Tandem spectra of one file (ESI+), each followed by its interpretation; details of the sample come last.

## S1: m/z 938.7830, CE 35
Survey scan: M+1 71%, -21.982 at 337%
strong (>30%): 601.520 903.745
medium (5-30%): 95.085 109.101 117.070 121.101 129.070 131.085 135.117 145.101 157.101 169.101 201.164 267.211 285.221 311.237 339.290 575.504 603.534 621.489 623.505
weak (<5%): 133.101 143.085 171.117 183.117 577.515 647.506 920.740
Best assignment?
Ion formula probably C59H104NO7+. Retention 618 s.
Assigned peaks: m/z 95.085 C7H11+ | m/z 109.101 C8H13+ | m/z 117.070 C9H9+ | m/z 121.101 C9H13+ | m/z 129.070 C10H9+ | m/z 131.085 C10H11+ | m/z 135.117 C10H15+ | m/z 143.085 C11H11+ | m/z 145.101 C11H13+ | m/z 157.101 C12H13+ | m/z 169.101 C13H13+ | m/z 171.117 C13H15+ | m/z 183.117 C14H15+ | m/z 201.164 C15H21+ | m/z 267.211 C20H27+ | m/z 285.221 C20H29O+ | m/z 311.237 C22H31O+ | m/z 339.290 C21H39O3+ | m/z 575.504 C37H67O4+ | m/z 601.520 C39H69O4+ | m/z 603.534 C39H71O4+ | m/z 621.489 C41H65O4+ | m/z 623.505 C41H67O4+ | m/z 903.745 C59H99O6+

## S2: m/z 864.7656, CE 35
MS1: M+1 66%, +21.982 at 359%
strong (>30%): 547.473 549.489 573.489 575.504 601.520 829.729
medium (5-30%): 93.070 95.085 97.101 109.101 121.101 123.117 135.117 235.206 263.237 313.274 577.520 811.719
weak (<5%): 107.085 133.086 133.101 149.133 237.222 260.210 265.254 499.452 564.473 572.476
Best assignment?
The ion is C53H102NO7+. (p = 0.96). Retention 619 s.
Assigned peaks: m/z 93.070 C7H9+ | m/z 95.085 C7H11+ | m/z 97.101 C7H13+ | m/z 107.085 C8H11+ | m/z 109.101 C8H13+ | m/z 121.101 C9H13+ | m/z 123.117 C9H15+ | m/z 135.117 C10H15+ | m/z 235.206 C16H27O+ | m/z 263.237 C18H31O+ | m/z 313.274 C19H37O3+ | m/z 547.473 C35H63O4+ | m/z 549.489 C35H65O4+ | m/z 575.504 C37H67O4+ | m/z 577.520 C37H69O4+ | m/z 811.719 C53H95O5+ | m/z 829.729 C53H97O6+

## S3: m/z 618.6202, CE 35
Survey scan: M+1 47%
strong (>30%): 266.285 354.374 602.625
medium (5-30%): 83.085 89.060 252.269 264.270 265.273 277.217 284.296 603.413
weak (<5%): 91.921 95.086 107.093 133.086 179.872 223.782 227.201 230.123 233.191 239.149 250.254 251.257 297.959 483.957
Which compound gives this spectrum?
Ion formula probably C41H80NO2+. (p = 0.59). Retention 616 s.
Assigned peaks: m/z 83.085 C6H11+ | m/z 95.086 C7H11+ | m/z 227.201 C14H27O2+ | m/z 250.254 C17H32N+ | m/z 252.269 C17H34N+ | m/z 264.270 C18H34N+ | m/z 266.285 C18H36N+ | m/z 277.217 C18H29O2+ | m/z 354.374 C23H48NO+

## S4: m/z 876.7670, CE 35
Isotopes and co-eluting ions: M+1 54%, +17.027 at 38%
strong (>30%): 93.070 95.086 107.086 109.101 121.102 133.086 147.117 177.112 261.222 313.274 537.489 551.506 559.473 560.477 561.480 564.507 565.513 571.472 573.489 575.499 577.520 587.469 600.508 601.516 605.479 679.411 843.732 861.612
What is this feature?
Ion formula probably C54H102NO7+. A better scan would help confirm this. (p = 0.84). Retention 616 s.
Assigned peaks: m/z 93.070 C7H9+ | m/z 95.086 C7H11+ | m/z 107.086 C8H11+ | m/z 109.101 C8H13+ | m/z 121.102 C9H13+ | m/z 147.117 C11H15+ | m/z 261.222 C18H29O+ | m/z 313.274 C19H37O3+ | m/z 537.489 C34H65O4+ | m/z 551.506 C35H67O4+ | m/z 559.473 C36H63O4+ | m/z 573.489 C37H65O4+ | m/z 577.520 C37H69O4+ | m/z 605.479 C37H65O6+ | m/z 843.732 C53H97NO6+•

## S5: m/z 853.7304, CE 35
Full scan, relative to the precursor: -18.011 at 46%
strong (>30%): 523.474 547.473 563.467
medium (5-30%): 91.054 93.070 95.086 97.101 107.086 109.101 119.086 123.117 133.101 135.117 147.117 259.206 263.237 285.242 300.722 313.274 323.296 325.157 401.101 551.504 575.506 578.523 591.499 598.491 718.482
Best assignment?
Ion formula probably C55H97O6+. Retention 618 s.
Assigned peaks: m/z 91.054 C7H7+ | m/z 93.070 C7H9+ | m/z 95.086 C7H11+ | m/z 97.101 C7H13+ | m/z 107.086 C8H11+ | m/z 109.101 C8H13+ | m/z 119.086 C9H11+ | m/z 123.117 C9H15+ | m/z 135.117 C10H15+ | m/z 147.117 C11H15+ | m/z 259.206 C18H27O+ | m/z 263.237 C18H31O+ | m/z 285.242 C17H33O3+ | m/z 313.274 C19H37O3+ | m/z 323.296 C21H39O2+ | m/z 523.474 C33H63O4+ | m/z 547.473 C35H63O4+ | m/z 551.504 C35H67O4+ | m/z 563.467 C35H63O5+ | m/z 591.499 C37H67O5+

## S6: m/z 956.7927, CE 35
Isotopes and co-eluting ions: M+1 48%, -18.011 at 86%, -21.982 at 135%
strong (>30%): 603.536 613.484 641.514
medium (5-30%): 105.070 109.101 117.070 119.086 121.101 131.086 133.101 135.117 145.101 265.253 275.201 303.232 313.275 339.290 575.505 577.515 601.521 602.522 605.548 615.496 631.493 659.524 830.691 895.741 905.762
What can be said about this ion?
Ion formula probably C57H107NNaO8+. Another ion of the same compound would help confirm this. (p = 0.75). Retention 618 s.
Assigned peaks: m/z 105.070 C8H9+ | m/z 109.101 C8H13+ | m/z 117.070 C9H9+ | m/z 119.086 C9H11+ | m/z 121.101 C9H13+ | m/z 131.086 C10H11+ | m/z 135.117 C10H15+ | m/z 145.101 C11H13+ | m/z 265.253 C18H33O+ | m/z 275.201 C18H27O2+ | m/z 303.232 C20H31O2+ | m/z 313.275 C19H37O3+ | m/z 339.290 C21H39O3+ | m/z 575.505 C37H67O4+ | m/z 577.515 C35H70NaO4+ | m/z 601.521 C39H69O4+ | m/z 603.536 C39H71O4+ | m/z 641.514 C39H70NaO5+

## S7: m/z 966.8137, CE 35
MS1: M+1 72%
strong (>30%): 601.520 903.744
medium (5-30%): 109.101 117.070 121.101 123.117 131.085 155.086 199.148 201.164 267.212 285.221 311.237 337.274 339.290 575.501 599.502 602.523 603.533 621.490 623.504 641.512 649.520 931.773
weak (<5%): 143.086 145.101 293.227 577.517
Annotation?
Precursor loses H2O + NH3 to 931.773. By mass alone: 155.086 C12H11+, 131.085 C10H11+, 123.117 C9H15+, 121.101 C9H13+, 117.070 C9H9+, 109.101 C8H13+. Retention 619 s.

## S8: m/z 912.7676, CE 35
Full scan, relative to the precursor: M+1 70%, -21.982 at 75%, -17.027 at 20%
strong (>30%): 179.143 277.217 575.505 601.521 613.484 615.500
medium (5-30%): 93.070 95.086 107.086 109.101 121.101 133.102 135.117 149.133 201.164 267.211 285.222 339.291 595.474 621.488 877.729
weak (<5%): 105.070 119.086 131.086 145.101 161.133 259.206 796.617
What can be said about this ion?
Ion formula probably C57H102NO7+. Retention 618 s.
Assigned peaks: m/z 93.070 C7H9+ | m/z 95.086 C7H11+ | m/z 105.070 C8H9+ | m/z 107.086 C8H11+ | m/z 109.101 C8H13+ | m/z 119.086 C9H11+ | m/z 121.101 C9H13+ | m/z 131.086 C10H11+ | m/z 135.117 C10H15+ | m/z 145.101 C11H13+ | m/z 149.133 C11H17+ | m/z 161.133 C12H17+ | m/z 179.143 C12H19O+ | m/z 201.164 C15H21+ | m/z 259.206 C18H27O+ | m/z 267.211 C20H27+ | m/z 277.217 C18H29O2+ | m/z 285.222 C20H29O+ | m/z 339.291 C21H39O3+ | m/z 575.505 C37H67O4+ | m/z 595.474 C39H63O4+ | m/z 601.521 C39H69O4+ | m/z 613.484 C39H65O5+ | m/z 615.500 C39H67O5+ | m/z 877.729 C57H97O6+

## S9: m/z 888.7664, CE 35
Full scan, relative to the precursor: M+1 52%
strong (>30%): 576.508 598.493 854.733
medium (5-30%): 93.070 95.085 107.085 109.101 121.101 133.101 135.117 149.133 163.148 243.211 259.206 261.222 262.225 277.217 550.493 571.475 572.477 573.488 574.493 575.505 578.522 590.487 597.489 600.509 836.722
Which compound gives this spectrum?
Ion formula probably C55H102NO7+. Retention 616 s.
Assigned peaks: m/z 93.070 C7H9+ | m/z 95.085 C7H11+ | m/z 107.085 C8H11+ | m/z 109.101 C8H13+ | m/z 121.101 C9H13+ | m/z 135.117 C10H15+ | m/z 149.133 C11H17+ | m/z 163.148 C12H19+ | m/z 243.211 C18H27+ | m/z 259.206 C18H27O+ | m/z 261.222 C18H29O+ | m/z 277.217 C18H29O2+ | m/z 573.488 C37H65O4+ | m/z 575.505 C37H67O4+ | m/z 854.733 C55H98O6+•

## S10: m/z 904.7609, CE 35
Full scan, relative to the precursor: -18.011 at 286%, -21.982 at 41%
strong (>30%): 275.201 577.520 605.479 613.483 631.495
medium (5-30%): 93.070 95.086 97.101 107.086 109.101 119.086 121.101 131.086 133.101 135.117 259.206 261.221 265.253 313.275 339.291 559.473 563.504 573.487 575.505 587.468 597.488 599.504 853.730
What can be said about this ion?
Ion formula probably C55H102NO8+. Retention 617 s.
Assigned peaks: m/z 93.070 C7H9+ | m/z 95.086 C7H11+ | m/z 97.101 C7H13+ | m/z 107.086 C8H11+ | m/z 109.101 C8H13+ | m/z 119.086 C9H11+ | m/z 121.101 C9H13+ | m/z 131.086 C10H11+ | m/z 135.117 C10H15+ | m/z 259.206 C18H27O+ | m/z 261.221 C18H29O+ | m/z 265.253 C18H33O+ | m/z 275.201 C18H27O2+ | m/z 313.275 C19H37O3+ | m/z 339.291 C21H39O3+ | m/z 559.473 C36H63O4+ | m/z 563.504 C36H67O4+ | m/z 573.487 C37H65O4+ | m/z 575.505 C37H67O4+ | m/z 577.520 C37H69O4+ | m/z 587.468 C37H63O5+ | m/z 599.504 C39H67O4+ | m/z 605.479 C37H65O6+ | m/z 631.495 C39H67O6+

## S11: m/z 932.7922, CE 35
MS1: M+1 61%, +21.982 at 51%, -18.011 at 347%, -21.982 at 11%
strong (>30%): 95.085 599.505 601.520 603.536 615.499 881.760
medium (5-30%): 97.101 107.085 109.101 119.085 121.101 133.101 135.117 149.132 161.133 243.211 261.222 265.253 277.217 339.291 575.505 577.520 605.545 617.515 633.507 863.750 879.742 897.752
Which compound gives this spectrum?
C57H106NO8+; most likely C57H102O8 as [M+NH4]+. No structure assigned. (p = 0.95). Retention 619 s.
Assigned peaks: m/z 95.085 C7H11+ | m/z 97.101 C7H13+ | m/z 107.085 C8H11+ | m/z 109.101 C8H13+ | m/z 119.085 C9H11+ | m/z 121.101 C9H13+ | m/z 135.117 C10H15+ | m/z 149.132 C11H17+ | m/z 161.133 C12H17+ | m/z 243.211 C18H27+ | m/z 261.222 C18H29O+ | m/z 265.253 C18H33O+ | m/z 277.217 C18H29O2+ | m/z 339.291 C21H39O3+ | m/z 575.505 C37H67O4+ | m/z 577.520 C37H69O4+ | m/z 599.505 C39H67O4+ | m/z 601.520 C39H69O4+ | m/z 603.536 C39H71O4+ | m/z 615.499 C39H67O5+ | m/z 617.515 C39H69O5+ | m/z 633.507 C39H69O6+ | m/z 879.742 C57H99O6+ | m/z 897.752 C57H101O7+

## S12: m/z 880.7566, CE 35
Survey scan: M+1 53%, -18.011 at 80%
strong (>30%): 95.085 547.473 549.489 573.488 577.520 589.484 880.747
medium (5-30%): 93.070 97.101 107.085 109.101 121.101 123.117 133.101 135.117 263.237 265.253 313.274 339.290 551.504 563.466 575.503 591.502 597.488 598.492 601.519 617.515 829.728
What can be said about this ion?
By mass alone: 135.117 C10H15+, 123.117 C9H15+, 121.101 C9H13+, 109.101 C8H13+, 107.085 C8H11+, 97.101 C7H13+, 95.085 C7H11+, 93.070 C7H9+. Retention 617 s.

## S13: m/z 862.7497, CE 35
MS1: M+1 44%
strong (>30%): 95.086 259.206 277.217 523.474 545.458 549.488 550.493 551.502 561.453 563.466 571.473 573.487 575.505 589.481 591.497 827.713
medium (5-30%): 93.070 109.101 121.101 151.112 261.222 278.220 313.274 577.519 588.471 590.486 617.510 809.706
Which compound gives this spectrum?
Ion formula probably C53H100NO7+. Retention 619 s.
Assigned peaks: m/z 93.070 C7H9+ | m/z 95.086 C7H11+ | m/z 109.101 C8H13+ | m/z 121.101 C9H13+ | m/z 151.112 C10H15O+ | m/z 259.206 C18H27O+ | m/z 261.222 C18H29O+ | m/z 277.217 C18H29O2+ | m/z 313.274 C19H37O3+ | m/z 523.474 C33H63O4+ | m/z 545.458 C35H61O4+ | m/z 549.488 C35H65O4+ | m/z 551.502 C35H67O4+ | m/z 561.453 C35H61O5+ | m/z 563.466 C35H63O5+ | m/z 573.487 C37H65O4+ | m/z 575.505 C37H67O4+ | m/z 577.519 C37H69O4+ | m/z 589.481 C37H65O5+ | m/z 591.497 C37H67O5+ | m/z 827.713 C53H95O6+

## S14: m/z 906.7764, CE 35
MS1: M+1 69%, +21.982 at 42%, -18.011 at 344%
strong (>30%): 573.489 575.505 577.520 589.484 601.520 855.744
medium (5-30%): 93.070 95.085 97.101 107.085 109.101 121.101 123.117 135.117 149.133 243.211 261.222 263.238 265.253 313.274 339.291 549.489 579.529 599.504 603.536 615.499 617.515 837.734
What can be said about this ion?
Ion formula probably C55H104NO8+. Retention 617 s.
Assigned peaks: m/z 93.070 C7H9+ | m/z 95.085 C7H11+ | m/z 97.101 C7H13+ | m/z 107.085 C8H11+ | m/z 109.101 C8H13+ | m/z 121.101 C9H13+ | m/z 123.117 C9H15+ | m/z 135.117 C10H15+ | m/z 149.133 C11H17+ | m/z 243.211 C18H27+ | m/z 261.222 C18H29O+ | m/z 263.238 C18H31O+ | m/z 265.253 C18H33O+ | m/z 313.274 C19H37O3+ | m/z 339.291 C21H39O3+ | m/z 549.489 C35H65O4+ | m/z 573.489 C37H65O4+ | m/z 575.505 C37H67O4+ | m/z 577.520 C37H69O4+ | m/z 589.484 C37H65O5+ | m/z 601.520 C39H69O4+ | m/z 603.536 C39H71O4+ | m/z 617.515 C39H69O5+

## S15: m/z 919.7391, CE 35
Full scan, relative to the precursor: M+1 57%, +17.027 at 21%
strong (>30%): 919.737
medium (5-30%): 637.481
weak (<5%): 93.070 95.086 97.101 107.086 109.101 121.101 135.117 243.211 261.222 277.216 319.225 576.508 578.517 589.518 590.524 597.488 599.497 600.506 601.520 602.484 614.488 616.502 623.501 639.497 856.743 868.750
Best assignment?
Ion formula probably C57H100NaO7+. Retention 616 s.
Assigned peaks: m/z 93.070 C7H9+ | m/z 95.086 C7H11+ | m/z 97.101 C7H13+ | m/z 107.086 C8H11+ | m/z 109.101 C8H13+ | m/z 121.101 C9H13+ | m/z 135.117 C10H15+ | m/z 243.211 C18H27+ | m/z 261.222 C18H29O+ | m/z 277.216 C18H29O2+ | m/z 319.225 C18H32NaO3+ | m/z 601.520 C39H69O4+ | m/z 614.488 C37H67NaO5+• | m/z 868.750 C56H100O6+• | m/z 919.737 C57H100NaO7+ (precursor)

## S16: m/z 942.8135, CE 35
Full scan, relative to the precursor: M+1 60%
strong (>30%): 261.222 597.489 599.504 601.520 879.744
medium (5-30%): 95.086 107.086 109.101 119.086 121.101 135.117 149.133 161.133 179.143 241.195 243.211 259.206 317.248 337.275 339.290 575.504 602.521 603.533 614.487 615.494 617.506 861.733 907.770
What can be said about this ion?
C59H108NO7+; most likely C59H104O7 as [M+NH4]+. No structure assigned. (p = 0.82). Retention 618 s.
Assigned peaks: m/z 95.086 C7H11+ | m/z 107.086 C8H11+ | m/z 109.101 C8H13+ | m/z 119.086 C9H11+ | m/z 121.101 C9H13+ | m/z 135.117 C10H15+ | m/z 149.133 C11H17+ | m/z 161.133 C12H17+ | m/z 179.143 C12H19O+ | m/z 241.195 C18H25+ | m/z 243.211 C18H27+ | m/z 259.206 C18H27O+ | m/z 261.222 C18H29O+ | m/z 317.248 C21H33O2+ | m/z 337.275 C21H37O3+ | m/z 339.290 C21H39O3+ | m/z 575.504 C37H67O4+ | m/z 597.489 C39H65O4+ | m/z 599.504 C39H67O4+ | m/z 601.520 C39H69O4+ | m/z 603.533 C39H71O4+ | m/z 861.733 C57H97O5+ | m/z 879.744 C57H99O6+

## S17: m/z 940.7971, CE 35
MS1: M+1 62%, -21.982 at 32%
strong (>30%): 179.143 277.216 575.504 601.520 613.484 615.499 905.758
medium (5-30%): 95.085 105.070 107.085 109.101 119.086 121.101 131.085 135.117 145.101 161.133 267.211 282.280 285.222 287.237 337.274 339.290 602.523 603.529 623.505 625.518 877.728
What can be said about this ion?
Ion formula probably C59H106NO7+. Retention 617 s.
Assigned peaks: m/z 95.085 C7H11+ | m/z 105.070 C8H9+ | m/z 107.085 C8H11+ | m/z 109.101 C8H13+ | m/z 119.086 C9H11+ | m/z 121.101 C9H13+ | m/z 131.085 C10H11+ | m/z 135.117 C10H15+ | m/z 145.101 C11H13+ | m/z 161.133 C12H17+ | m/z 179.143 C12H19O+ | m/z 267.211 C20H27+ | m/z 277.216 C18H29O2+ | m/z 282.280 C18H36NO+ | m/z 285.222 C20H29O+ | m/z 287.237 C20H31O+ | m/z 337.274 C21H37O3+ | m/z 339.290 C21H39O3+ | m/z 575.504 C37H67O4+ | m/z 601.520 C39H69O4+ | m/z 613.484 C39H65O5+ | m/z 615.499 C39H67O5+ | m/z 623.505 C41H67O4+ | m/z 625.518 C41H69O4+ | m/z 877.728 C57H97O6+ | m/z 905.758 C59H101O6+

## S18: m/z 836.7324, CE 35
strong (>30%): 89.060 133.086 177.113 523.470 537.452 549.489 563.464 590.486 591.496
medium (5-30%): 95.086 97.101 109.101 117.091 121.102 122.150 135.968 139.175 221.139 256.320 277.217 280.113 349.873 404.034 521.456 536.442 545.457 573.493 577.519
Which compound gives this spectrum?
Ion formula probably C51H98NO7+. The spectrum may be mixed. Retention 617 s.
Assigned peaks: m/z 95.086 C7H11+ | m/z 97.101 C7H13+ | m/z 109.101 C8H13+ | m/z 117.091 C6H13O2+ | m/z 121.102 C9H13+ | m/z 277.217 C18H29O2+ | m/z 521.456 C33H61O4+ | m/z 523.470 C33H63O4+ | m/z 536.442 C33H60O5+• | m/z 537.452 C33H61O5+ | m/z 549.489 C35H65O4+ | m/z 577.519 C37H69O4+

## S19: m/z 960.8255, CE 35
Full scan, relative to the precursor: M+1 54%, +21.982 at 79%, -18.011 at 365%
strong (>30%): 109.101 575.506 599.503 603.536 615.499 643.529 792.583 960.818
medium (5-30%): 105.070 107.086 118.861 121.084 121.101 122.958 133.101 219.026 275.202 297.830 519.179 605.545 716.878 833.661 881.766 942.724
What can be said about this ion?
Ion formula probably C59H110NO8+. A better scan would help confirm this. (p = 0.90). Retention 618 s.
Assigned peaks: m/z 105.070 C8H9+ | m/z 107.086 C8H11+ | m/z 109.101 C8H13+ | m/z 121.101 C9H13+ | m/z 599.503 C39H67O4+ | m/z 603.536 C39H71O4+ | m/z 615.499 C39H67O5+ | m/z 643.529 C41H71O5+ | m/z 960.818 C59H110NO8+ (precursor)

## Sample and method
Organism or sample type: Homo sapiens
Instrument: Obitrap ID-X Tribrid
Run details: decomposition stage: Fresh; material: tibial bone; method: reversed-phase C18, positive ESI, lipidomics; time: 2-10 days (fresh, pre-placement); clinical group: deceased body donor
Project: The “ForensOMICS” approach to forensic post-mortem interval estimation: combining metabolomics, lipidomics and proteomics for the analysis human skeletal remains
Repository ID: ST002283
